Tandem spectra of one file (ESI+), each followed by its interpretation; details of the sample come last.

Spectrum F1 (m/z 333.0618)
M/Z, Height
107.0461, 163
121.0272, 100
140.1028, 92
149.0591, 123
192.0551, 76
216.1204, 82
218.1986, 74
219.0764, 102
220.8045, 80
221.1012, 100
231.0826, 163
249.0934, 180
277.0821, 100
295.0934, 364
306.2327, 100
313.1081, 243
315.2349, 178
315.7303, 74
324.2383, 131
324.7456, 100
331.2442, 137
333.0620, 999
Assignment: The ion is C12H14N4NaO4S+. This ion alone may not settle the call. Observed at 3.2 min.

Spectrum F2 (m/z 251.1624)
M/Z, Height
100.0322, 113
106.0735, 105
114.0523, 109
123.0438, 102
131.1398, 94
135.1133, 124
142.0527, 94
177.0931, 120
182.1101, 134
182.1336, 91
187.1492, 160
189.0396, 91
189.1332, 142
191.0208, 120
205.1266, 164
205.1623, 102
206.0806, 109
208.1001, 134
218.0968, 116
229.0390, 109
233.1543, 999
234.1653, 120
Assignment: The ion is C15H23O3+. This scan alone may not settle the call. Some main peaks are unassigned, so the spectrum may be mixed. Observed at 2.9 min.

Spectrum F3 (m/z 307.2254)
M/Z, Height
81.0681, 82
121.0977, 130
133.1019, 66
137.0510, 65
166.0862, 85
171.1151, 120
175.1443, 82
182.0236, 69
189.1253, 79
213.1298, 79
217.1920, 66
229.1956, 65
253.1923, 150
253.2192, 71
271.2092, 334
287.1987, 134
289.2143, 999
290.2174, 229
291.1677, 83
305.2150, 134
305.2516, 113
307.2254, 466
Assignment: Tentatively Oxandrolone, CC12COC(=O)CC1CCC1C2CCC2(C)C1CCC2(C)O (C19H30O3, [M+H]+). Observed at 2.9 min.

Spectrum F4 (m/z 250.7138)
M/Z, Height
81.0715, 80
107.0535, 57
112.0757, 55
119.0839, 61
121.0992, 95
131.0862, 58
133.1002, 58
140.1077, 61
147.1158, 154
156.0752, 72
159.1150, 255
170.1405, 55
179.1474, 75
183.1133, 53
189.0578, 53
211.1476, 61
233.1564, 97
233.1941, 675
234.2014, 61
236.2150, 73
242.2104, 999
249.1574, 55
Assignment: Unknown. Observed at 2.9 min.

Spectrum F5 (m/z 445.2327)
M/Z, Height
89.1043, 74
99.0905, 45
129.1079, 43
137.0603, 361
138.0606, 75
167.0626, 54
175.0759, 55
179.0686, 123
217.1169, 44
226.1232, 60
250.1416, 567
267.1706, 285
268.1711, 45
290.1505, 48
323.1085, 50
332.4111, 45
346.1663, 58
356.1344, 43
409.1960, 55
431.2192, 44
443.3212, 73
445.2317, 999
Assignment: C24H33N2O6+; most likely C24H32N2O6 as [M+H]+. No structure assigned. Observed at 3.0 min.

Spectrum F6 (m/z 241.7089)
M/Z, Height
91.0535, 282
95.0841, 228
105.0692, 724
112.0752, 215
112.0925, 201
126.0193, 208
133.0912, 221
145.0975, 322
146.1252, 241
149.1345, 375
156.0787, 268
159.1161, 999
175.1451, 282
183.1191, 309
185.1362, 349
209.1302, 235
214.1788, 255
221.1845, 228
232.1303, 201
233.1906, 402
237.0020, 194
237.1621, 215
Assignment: Unassigned. Observed at 2.9 min.

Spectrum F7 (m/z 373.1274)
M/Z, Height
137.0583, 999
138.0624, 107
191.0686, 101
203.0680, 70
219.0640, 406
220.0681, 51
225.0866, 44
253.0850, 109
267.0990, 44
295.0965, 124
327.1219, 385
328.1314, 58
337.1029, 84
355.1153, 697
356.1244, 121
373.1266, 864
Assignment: C20H21O7+; most likely C20H20O7 as [M+H]+. No structure assigned. Observed at 3.1 min.
Peaks: 373.1266 C20H21O7+ precursor | 356.1244 C20H20O6+• | 355.1153 C20H19O6+ loss of H2O | 327.1219 C19H19O5+ loss of CH2O2 | 295.0965 C18H15O4+ loss of C2H6O3 | 267.0990 C17H15O3+ loss of C3H6O4 | 253.0850 C16H13O3+ loss of C4H8O4 | 219.0640 C12H11O4+ loss of C8H10O3 | 191.0686 C11H11O3+ loss of C9H10O4 | 137.0583 C8H9O2+

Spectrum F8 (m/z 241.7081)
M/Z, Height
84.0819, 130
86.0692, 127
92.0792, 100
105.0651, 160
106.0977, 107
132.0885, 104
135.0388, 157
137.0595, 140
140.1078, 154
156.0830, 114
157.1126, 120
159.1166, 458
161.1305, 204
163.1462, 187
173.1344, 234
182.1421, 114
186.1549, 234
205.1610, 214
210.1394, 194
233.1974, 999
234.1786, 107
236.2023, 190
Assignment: Unassigned. Observed at 3.0 min.

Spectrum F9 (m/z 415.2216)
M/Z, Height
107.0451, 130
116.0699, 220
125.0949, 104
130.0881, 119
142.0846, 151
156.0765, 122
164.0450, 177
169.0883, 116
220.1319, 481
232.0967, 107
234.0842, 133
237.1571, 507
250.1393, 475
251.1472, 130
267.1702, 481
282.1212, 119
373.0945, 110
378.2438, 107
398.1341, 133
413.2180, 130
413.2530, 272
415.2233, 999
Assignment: Best ion formula, uncertain: C23H31N2O5+. Observed at 2.9 min.
Peaks: 415.2233 C23H31N2O5+ precursor | 282.1212 C13H18N2O5+• | 267.1702 C14H23N2O3+ loss of C9H8O2 | 232.0967 C13H14NO3+ loss of C10H17NO2 | 220.1319 C13H18NO2+ loss of C10H13NO3 | 169.0883 C12H11N+• | 164.0450 C9H8O3+• | 142.0846 C7H12NO2+ | 125.0949 C8H13O+ | 116.0699 C5H10NO2+ | 107.0451 C2H7N2O3+

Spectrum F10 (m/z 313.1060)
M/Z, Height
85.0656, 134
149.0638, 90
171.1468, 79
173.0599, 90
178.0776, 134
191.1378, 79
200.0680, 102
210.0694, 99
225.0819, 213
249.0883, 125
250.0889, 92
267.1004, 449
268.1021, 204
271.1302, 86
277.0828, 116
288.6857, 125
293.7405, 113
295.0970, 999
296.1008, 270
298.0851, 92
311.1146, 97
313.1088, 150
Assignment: The ion is C18H17O5+. Observed at 3.0 min.

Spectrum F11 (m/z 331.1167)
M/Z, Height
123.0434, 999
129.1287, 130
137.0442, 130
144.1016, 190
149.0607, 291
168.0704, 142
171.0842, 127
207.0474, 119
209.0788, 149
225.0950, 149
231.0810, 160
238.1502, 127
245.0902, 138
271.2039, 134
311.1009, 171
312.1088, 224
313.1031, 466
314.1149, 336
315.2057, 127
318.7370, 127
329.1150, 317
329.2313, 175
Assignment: The ion is C18H19O6+. Observed at 2.8 min.

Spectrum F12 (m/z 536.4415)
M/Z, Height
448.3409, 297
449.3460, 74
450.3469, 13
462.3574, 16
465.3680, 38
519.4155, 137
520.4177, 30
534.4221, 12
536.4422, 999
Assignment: C31H58N3O4+; most likely C31H57N3O4 as [M+H]+. No structure assigned. Likely class: Steroids and steroid derivatives. Observed at 3.0 min.
Peaks: 536.4422 C31H58N3O4+ precursor | 519.4155 C31H55N2O4+ loss of NH3 | 465.3680 C27H49N2O4+ loss of C4H9N | 462.3574 C28H48NO4+ loss of C3H10N2 | 448.3409 C27H46NO4+ loss of C4H12N2
Candidates for C31H57N3O4 [M+H]+, with the chance of each: 0.13 CC(CCC(=O)NCCCNCCCCN)C1CCC2C3C(O)C(O)C4CC(O)CCC4(C)C3CCC12C (in silico) | 0.03 Spermidine-CA, CC(CCC(=O)NCCCNCCCCN)C1CCC2C3C(O)CC4CC(O)CCC4(C)C3CC(O)C12C (in silico) | 0.84 none of these

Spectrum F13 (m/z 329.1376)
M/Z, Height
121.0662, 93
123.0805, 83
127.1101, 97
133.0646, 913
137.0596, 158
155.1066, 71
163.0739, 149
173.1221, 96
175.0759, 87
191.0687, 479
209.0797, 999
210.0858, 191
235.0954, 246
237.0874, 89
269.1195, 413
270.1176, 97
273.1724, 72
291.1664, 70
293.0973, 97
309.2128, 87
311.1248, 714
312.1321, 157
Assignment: C19H21O5+; most likely C19H20O5 as [M+H]+. No structure assigned. Observed at 3.2 min.
Peaks: 311.1248 C19H19O4+ loss of H2O | 235.0954 C13H15O4+ loss of C6H6O | 209.0797 C11H13O4+ loss of C8H8O | 191.0687 C11H11O3+ loss of C8H10O2 | 163.0739 C10H11O2+ loss of C9H10O3 | 155.1066 C9H15O2+ loss of C10H6O3 | 137.0596 C8H9O2+ loss of C11H12O3 | 133.0646 C9H9O+ loss of C10H12O4 | 123.0805 C8H11O+

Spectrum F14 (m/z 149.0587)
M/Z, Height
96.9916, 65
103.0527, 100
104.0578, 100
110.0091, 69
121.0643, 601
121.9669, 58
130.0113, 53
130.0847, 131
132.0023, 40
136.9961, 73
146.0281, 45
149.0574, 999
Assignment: Neutral losses: CO to 121.0643, CH2O2 to 103.0527. Fragments with one fitting formula: 121.0643 C8H9O+. Observed at 3.0 min.

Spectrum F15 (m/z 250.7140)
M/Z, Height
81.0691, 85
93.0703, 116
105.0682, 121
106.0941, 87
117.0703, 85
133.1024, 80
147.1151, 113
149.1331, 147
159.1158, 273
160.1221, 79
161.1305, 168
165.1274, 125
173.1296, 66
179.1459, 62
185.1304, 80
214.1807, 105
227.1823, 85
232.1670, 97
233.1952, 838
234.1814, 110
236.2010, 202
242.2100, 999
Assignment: No confident match or formula. Observed at 3.0 min.

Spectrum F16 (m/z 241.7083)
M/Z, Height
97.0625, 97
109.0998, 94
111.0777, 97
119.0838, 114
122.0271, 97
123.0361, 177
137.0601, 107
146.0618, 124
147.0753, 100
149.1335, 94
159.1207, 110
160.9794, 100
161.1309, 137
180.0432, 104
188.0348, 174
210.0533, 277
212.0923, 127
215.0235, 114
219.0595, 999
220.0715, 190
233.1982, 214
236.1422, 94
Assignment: Unassigned. Observed at 3.0 min.

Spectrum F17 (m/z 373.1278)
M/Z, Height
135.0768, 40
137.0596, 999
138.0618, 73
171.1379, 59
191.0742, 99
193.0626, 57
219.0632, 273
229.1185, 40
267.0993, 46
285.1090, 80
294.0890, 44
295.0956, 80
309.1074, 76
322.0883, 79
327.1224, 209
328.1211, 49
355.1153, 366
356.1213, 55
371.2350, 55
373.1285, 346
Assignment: C20H21O7+; most likely C20H20O7 as [M+H]+. No structure assigned. Observed at 3.1 min.
Peaks: 373.1285 C20H21O7+ precursor | 355.1153 C20H19O6+ loss of H2O | 327.1224 C19H19O5+ loss of CH2O2 | 295.0956 C18H15O4+ loss of C2H6O3 | 285.1090 C17H17O4+ loss of C3H4O3 | 267.0993 C17H15O3+ loss of C3H6O4 | 219.0632 C12H11O4+ loss of C8H10O3 | 137.0596 C8H9O2+

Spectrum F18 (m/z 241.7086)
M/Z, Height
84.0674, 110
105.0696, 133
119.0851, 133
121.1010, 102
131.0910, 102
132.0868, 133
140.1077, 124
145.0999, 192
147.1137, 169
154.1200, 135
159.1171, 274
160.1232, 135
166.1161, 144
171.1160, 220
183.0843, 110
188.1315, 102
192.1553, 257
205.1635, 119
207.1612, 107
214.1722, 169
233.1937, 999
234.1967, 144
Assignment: Unknown. Observed at 2.9 min.

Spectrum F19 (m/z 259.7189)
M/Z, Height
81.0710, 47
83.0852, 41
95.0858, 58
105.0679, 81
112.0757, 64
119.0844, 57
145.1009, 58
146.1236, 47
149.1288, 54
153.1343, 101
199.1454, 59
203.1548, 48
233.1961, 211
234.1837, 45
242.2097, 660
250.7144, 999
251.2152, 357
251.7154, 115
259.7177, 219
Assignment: No confident match or formula. Observed at 3.0 min.

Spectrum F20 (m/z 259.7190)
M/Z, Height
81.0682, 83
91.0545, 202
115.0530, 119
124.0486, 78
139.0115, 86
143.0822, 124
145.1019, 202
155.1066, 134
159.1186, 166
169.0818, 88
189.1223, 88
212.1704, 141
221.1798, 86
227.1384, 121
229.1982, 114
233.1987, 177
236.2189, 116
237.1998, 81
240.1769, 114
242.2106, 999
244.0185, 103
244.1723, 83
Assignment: Unknown. Observed at 2.9 min.

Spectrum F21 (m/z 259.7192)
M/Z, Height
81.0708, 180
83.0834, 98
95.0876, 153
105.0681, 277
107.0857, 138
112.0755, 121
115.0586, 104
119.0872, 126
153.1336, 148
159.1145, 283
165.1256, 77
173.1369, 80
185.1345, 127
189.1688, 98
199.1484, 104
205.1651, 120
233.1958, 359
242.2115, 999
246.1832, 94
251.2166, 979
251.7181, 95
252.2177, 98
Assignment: Not annotated. Observed at 3.0 min.

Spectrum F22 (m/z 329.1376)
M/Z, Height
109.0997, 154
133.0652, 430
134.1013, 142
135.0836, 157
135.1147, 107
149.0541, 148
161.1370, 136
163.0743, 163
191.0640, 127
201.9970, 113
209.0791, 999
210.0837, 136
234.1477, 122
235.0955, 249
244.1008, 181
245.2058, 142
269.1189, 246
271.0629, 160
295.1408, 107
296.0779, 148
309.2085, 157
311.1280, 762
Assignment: The ion is C19H21O5+. Observed at 3.2 min.

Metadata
Species: Mus musculus
MS platform: maXis
Material: feces
Treatment: Streptococcus with saline
Dataset: CalTech murine model autism study
Keywords: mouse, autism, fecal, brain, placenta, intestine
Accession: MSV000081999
